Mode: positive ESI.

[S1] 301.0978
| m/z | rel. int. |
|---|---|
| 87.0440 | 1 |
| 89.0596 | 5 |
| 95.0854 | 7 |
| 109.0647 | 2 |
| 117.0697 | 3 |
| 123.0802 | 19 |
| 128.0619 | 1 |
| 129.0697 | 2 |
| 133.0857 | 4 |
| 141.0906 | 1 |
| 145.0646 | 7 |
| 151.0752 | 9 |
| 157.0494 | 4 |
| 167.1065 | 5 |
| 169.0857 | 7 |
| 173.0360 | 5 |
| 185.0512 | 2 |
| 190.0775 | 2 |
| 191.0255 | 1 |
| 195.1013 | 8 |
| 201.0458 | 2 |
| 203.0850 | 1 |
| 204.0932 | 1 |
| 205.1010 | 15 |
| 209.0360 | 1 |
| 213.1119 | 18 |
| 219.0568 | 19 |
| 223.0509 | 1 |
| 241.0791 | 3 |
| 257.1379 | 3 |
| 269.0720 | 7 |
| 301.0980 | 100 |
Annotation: Precursor loses CH4O to 269.0720. Low-mass fragments fit 129.0697 C10H9+, 123.0802 C8H11O+, 117.0697 C9H9+, 109.0647 C7H9O+, 95.0854 C7H11+, 89.0596 C4H9O2+. Often a marker: 89.0596 (polyethylene glycol unit); isomers are possible. RT = 3.6 min

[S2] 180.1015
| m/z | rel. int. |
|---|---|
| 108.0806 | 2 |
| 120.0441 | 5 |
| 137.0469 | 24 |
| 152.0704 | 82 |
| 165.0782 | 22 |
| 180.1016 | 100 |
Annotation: Tentatively ethyl 4-(methylamino)benzoate, CCOC(=O)c1ccc(NC)cc1 (C10H13NO2, [M+H]+). Likely class: Benzene and substituted derivatives. (p = 0.54). RT = 3.7 min.
Peak formulas, by exact mass: m/z 120.0441 C7H6NO+ (C3H8O lost) | m/z 137.0469 C7H7NO2+• | m/z 152.0704 C8H10NO2+ (C2H4 lost) | m/z 165.0782 C9H11NO2+• | m/z 180.1016 C10H14NO2+ (precursor)
Structure candidates for C10H13NO2 [M+H]+, most likely first: ethyl 4-(methylamino)benzoate, CCOC(=O)c1ccc(NC)cc1 (0.54) | something else (0.46)

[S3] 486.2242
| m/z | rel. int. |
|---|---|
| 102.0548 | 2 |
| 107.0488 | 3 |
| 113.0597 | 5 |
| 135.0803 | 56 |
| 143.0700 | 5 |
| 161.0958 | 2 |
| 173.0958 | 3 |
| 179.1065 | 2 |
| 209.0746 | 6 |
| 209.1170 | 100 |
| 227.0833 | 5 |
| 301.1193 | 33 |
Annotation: Ion formula probably C24H37ClNO7+. (p = 0.54). RT = 3.7 min.
Peak formulas, by exact mass: m/z 113.0597 C6H9O2+ | m/z 135.0803 C9H11O+ | m/z 143.0700 C7H11O3+ | m/z 209.1170 C12H17O3+ | m/z 227.0833 C12H16ClO2+ | m/z 301.1193 C15H22ClO4+

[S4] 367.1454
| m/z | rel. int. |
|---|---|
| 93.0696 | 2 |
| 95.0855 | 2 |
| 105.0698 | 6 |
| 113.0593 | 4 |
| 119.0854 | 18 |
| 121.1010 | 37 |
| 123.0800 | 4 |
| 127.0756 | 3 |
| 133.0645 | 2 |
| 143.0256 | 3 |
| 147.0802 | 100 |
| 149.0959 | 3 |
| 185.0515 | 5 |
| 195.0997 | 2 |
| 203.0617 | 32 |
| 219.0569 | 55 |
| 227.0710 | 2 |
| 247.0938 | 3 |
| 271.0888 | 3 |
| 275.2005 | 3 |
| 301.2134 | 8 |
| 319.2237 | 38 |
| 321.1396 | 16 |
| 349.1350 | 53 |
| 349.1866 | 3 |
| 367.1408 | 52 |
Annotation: Precursor loses H2O to 349.1350, CH2O2 to 321.1396. Low-mass fragments fit 121.1010 C9H13+, 119.0854 C9H11+, 105.0698 C8H9+. Candidate ion formulas, none certain: C23H24ClO2+ (score 0.30, explains 78%); C22H24O3P+ (score 0.12, explains 81%). RT = 3.7 min

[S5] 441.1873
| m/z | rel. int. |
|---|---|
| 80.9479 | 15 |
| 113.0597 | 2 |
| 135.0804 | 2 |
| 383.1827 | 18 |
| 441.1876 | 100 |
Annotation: Ion formula probably C23H30NaO7+. (p = 0.73). RT = 3.7 min.
Peak formulas, by exact mass: m/z 113.0597 C6H9O2+ | m/z 135.0804 C9H11O+ | m/z 383.1827 C21H28NaO5+ (C2H2O2 lost) | m/z 441.1876 C23H30NaO7+ (precursor)

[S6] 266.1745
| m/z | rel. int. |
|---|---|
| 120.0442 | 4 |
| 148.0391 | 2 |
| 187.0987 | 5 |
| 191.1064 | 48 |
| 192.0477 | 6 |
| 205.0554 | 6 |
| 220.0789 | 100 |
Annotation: Ion formula probably C15H24NO3+. Much of the strong signal is not assigned to this ion. RT = 3.8 min

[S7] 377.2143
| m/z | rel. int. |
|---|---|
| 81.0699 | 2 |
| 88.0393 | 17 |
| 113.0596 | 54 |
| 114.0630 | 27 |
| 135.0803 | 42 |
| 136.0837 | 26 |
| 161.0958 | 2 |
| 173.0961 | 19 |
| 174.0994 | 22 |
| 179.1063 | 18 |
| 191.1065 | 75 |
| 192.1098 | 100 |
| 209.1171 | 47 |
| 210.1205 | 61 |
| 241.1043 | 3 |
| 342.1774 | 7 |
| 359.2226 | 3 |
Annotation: Composition C21H30NO5+; not identified further. The selected precursor is its M+1 isotope peak. (p = 0.97). RT = 3.8 min

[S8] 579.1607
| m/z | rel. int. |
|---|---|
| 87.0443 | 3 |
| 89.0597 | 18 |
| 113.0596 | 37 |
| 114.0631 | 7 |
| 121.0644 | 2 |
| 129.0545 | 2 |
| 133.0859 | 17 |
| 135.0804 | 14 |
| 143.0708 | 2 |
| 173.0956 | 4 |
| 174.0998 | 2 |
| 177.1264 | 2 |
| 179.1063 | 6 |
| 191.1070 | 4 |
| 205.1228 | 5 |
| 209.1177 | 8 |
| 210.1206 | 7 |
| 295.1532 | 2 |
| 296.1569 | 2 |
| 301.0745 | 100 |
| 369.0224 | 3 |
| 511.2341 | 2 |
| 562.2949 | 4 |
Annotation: Ion formula probably C36H30NaO2P2+. This ion alone may not settle the call. RT = 3.9 min

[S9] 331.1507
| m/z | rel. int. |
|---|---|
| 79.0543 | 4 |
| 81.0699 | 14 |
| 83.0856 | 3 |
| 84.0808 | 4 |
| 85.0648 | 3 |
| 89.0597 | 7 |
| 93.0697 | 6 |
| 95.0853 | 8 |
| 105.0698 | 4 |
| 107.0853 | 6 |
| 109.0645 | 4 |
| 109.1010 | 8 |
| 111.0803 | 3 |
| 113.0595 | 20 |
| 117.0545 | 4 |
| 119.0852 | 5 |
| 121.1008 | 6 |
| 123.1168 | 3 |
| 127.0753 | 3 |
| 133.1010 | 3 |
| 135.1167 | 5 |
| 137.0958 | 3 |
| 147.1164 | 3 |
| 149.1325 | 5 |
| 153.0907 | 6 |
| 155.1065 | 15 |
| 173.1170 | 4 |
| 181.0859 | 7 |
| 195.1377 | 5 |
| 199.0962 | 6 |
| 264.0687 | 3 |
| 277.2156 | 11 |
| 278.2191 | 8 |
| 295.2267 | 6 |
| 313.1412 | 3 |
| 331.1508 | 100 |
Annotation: Precursor loses H2O to 313.1412. Low-mass fragments fit 173.1170 C9H17O3+, 155.1065 C9H15O2+, 149.1325 C11H17+, 147.1164 C11H15+, 135.1167 C10H15+, 133.1010 C10H13+, 127.0753 C7H11O2+, 123.1168 C9H15+, 121.1008 C9H13+, 119.0852 C9H11+, 117.0545 C5H9O3+, 113.0595 C6H9O2+, 111.0803 C7H11O+, 109.1010 C8H13+, 109.0645 C7H9O+, 107.0853 C8H11+, 105.0698 C8H9+, 95.0853 C7H11+, 93.0697 C7H9+, 89.0597 C4H9O2+, 85.0648 C5H9O+, 84.0808 C5H10N+, 83.0856 C6H11+, 81.0699 C6H9+, 79.0543 C6H7+. Often a marker: 89.0597 (polyethylene glycol unit), 84.0808 (lysine or pipecolate immonium); isomers are possible. Candidate ion formulas, none certain: C14H23N2O7+ (score 0.08, explains 84%). RT = 3.9 min

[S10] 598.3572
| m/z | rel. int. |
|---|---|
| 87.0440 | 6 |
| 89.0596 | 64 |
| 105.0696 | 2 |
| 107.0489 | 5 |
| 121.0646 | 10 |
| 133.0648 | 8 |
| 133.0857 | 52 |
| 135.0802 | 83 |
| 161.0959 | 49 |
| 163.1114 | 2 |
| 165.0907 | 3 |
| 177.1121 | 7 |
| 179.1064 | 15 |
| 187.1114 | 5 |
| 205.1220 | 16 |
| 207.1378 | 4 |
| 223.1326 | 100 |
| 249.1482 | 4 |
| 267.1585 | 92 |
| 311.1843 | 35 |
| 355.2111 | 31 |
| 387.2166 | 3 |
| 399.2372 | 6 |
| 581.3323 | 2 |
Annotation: Tentatively CC(C)(c1ccc(OCCOCCOCCOCCO)cc1)c1ccc(OCCOCCOCCOCCO)cc1 or a related isomer (C31H48O10, [M+NH4]+). Likely class: Benzene and substituted derivatives. (p = 0.51). RT = 3.9 min.
Peak formulas, by exact mass: m/z 87.0440 C4H7O2+ | m/z 89.0596 C4H9O2+ | m/z 107.0489 C7H7O+ | m/z 121.0646 C8H9O+ | m/z 133.0648 C9H9O+ | m/z 133.0857 C6H13O3+ | m/z 135.0802 C9H11O+ | m/z 161.0959 C11H13O+ | m/z 177.1121 C8H17O4+ | m/z 179.1064 C11H15O2+ | m/z 187.1114 C13H15O+ | m/z 205.1220 C13H17O2+ | m/z 223.1326 C13H19O3+ | m/z 267.1585 C15H23O4+ | m/z 311.1843 C17H27O5+ | m/z 355.2111 C19H31O6+ | m/z 399.2372 C21H35O7+
Structure candidates for C31H48O10 [M+NH4]+, most likely first: CC(C)(c1ccc(OCCOCCOCCOCCO)cc1)c1ccc(OCCOCCOCCOCCO)cc1 (0.37) | CCC(c1ccc(OCCOCCOCCOCCO)cc1)c1ccc(OCCOCCOCCOCCO)cc1 (0.07) | CC(C)(c1ccc(OCCOCCOCCO)cc1)c1ccc(OCCOCCOCCOCCO)c(CCO)c1 (0.03) | something else (0.53)

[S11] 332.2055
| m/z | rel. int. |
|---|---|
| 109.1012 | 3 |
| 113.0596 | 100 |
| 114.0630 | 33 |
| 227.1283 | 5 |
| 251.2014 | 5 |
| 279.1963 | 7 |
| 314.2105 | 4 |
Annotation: Ion formula probably C16H30NO6+. This scan alone may not settle the call. (p = 0.79). RT = 3.9 min.
Peak formulas, by exact mass: m/z 113.0596 C6H9O2+ | m/z 227.1283 C12H19O4+

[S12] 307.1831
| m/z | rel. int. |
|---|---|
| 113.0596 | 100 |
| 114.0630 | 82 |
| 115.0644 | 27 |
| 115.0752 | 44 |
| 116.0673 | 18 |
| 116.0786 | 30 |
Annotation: No annotation. RT = 4.0 min

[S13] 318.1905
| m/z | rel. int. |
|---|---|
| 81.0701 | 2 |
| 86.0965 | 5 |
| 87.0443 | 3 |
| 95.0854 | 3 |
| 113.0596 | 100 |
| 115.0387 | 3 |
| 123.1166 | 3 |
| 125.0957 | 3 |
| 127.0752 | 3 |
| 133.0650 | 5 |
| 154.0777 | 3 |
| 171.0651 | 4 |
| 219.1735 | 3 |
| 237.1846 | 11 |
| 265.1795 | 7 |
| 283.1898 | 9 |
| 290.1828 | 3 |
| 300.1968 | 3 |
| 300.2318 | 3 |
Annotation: Ion formula probably C15H28NO6+. (p = 0.85). RT = 4.0 min.
Peak formulas, by exact mass: m/z 113.0596 C6H9O2+ | m/z 133.0650 C9H9O+

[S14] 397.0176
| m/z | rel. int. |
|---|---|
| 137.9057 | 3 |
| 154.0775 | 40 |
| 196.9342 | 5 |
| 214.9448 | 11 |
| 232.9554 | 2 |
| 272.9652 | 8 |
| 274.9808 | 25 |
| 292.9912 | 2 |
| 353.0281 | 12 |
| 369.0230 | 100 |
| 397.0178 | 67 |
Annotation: Precursor loses CO to 369.0230, CO2 to 353.0281. Candidate ion formulas, none certain: C19H14BrN2O3+ (score 0.32, explains 93%). RT = 4.0 min

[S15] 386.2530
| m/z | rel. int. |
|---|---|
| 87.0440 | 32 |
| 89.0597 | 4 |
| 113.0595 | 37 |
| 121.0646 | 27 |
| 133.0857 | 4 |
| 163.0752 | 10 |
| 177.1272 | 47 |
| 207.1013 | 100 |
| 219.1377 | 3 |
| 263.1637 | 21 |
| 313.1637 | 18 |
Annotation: [M+NH4]+ of C20H32O6, probably Cc1cc(CCC(=O)OCCOCCOCCO)cc(C(C)(C)C)c1O. (p = 0.79). RT = 4.0 min.
Peak formulas, by exact mass: m/z 87.0440 C4H7O2+ | m/z 89.0597 C4H9O2+ | m/z 113.0595 C6H9O2+ | m/z 121.0646 C8H9O+ | m/z 133.0857 C6H13O3+ | m/z 163.0752 C10H11O2+ | m/z 177.1272 C12H17O+ | m/z 207.1013 C12H15O3+ | m/z 313.1637 C16H25O6+ (C4H11N lost)
Structure candidates for C20H32O6 [M+NH4]+, most likely first: Cc1cc(CCC(=O)OCCOCCOCCO)cc(C(C)(C)C)c1O (0.79) | something else (0.21)

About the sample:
Organism: Homo sapiens
Instrument: Q Exactive
Material: tooth powder
Extract: methanol-water (1:1)
Clinical group: no disease reported
Method: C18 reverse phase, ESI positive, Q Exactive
Dataset: phase2 1000 teeth
